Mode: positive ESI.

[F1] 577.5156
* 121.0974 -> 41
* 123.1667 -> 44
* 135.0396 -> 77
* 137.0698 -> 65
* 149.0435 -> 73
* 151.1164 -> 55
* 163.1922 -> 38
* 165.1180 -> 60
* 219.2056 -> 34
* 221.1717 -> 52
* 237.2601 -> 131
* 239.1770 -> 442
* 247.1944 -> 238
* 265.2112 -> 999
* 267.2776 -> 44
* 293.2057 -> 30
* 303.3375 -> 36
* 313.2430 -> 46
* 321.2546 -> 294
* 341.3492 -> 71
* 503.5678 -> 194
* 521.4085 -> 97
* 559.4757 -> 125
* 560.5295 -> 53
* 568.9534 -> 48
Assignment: Tentative composition C37H69O4+. A better scan would help confirm this. RT = 52.8 min

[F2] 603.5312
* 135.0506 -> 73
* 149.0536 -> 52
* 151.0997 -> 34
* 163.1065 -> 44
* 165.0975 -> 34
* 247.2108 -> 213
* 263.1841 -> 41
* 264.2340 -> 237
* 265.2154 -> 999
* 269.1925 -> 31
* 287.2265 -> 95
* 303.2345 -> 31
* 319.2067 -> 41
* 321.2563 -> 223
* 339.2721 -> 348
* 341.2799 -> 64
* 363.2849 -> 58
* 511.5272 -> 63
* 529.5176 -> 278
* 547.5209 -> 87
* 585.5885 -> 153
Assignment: Tentative composition C39H71O4+. RT = 53.6 min

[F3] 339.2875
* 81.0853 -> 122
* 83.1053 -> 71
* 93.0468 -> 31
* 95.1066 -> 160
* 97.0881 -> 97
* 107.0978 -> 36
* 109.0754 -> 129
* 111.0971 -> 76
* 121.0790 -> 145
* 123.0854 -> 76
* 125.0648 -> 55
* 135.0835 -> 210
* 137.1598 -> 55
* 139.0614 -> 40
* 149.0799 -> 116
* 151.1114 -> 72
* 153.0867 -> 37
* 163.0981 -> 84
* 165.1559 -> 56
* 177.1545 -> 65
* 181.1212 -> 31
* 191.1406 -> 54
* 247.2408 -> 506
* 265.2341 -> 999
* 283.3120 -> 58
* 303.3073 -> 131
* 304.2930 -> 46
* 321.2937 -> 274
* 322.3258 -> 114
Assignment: Composition C21H39O3+; not identified further. A better scan would help confirm this. Some main peaks are unassigned, so the spectrum may be mixed. RT = 53.5 min

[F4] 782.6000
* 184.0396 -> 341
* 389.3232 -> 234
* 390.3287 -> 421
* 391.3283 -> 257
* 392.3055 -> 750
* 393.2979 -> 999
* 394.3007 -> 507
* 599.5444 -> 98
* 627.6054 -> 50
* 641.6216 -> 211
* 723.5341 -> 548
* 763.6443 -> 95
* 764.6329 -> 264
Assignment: Tentative composition C45H85NO7P+. A better scan would help confirm this. RT = 52.3 min

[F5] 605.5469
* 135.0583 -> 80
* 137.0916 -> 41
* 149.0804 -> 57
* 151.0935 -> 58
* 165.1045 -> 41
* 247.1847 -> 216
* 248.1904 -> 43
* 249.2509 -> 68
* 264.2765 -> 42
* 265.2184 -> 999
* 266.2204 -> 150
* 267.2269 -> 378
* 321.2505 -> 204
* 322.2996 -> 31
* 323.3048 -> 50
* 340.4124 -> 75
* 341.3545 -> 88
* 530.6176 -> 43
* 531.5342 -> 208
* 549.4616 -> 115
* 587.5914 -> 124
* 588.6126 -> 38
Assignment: Composition C39H73O4+; not identified further. A better scan would help confirm this. RT = 53.5 min

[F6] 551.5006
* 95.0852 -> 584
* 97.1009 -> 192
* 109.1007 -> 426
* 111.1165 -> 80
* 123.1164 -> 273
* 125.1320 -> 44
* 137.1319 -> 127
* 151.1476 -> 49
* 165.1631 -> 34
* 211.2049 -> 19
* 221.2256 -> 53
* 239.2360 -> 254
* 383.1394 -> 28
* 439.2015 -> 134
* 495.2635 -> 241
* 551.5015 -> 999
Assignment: Composition C35H67O4+; not identified further. Likely class: Glycerolipids. (p = 1.00). RT = 53.6 min.
Peak assignments: 551.5015 = precursor; 239.2360 = C16H31O+; 221.2256 = C16H29+; 165.1631 = C12H21+; 151.1476 = C11H19+; 137.1319 = C10H17+; 125.1320 = C9H17+; 123.1164 = C9H15+; 111.1165 = C8H15+; 109.1007 = C8H13+; 97.1009 = C7H13+; 95.0852 = C7H11+

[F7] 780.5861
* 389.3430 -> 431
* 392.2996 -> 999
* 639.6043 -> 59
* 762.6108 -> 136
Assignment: Tentative composition C45H83NO7P+. A better scan would help confirm this. RT = 52.3 min

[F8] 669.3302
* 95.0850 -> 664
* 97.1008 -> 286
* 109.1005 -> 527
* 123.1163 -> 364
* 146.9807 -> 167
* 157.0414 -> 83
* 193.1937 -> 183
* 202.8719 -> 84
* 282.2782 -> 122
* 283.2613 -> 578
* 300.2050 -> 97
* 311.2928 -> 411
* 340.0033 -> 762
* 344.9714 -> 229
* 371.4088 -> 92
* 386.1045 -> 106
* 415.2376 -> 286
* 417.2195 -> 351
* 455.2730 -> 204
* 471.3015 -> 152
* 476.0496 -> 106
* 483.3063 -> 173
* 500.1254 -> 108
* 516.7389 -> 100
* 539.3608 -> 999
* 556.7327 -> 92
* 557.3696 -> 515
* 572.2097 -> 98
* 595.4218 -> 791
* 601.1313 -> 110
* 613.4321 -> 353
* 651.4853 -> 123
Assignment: By mass alone: 123.1163 C9H15+, 109.1005 C8H13+, 97.1008 C7H13+, 95.0850 C7H11+. RT = 52.2 min

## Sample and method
Sample origin: Homo sapiens
Instrument: LTQ Orbitrap Velos
Study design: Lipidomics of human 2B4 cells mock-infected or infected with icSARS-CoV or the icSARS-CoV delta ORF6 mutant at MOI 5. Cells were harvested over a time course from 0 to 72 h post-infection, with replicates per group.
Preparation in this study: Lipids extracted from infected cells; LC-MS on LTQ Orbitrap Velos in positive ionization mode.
Material: cells
Time: 24 h post-infection
Strain: 2B4
Method: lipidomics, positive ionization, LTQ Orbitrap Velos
Dose: MOI 5
Treatment: icSARS-CoV infection
Study: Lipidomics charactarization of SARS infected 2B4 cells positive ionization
Tags: proteomics
Accession: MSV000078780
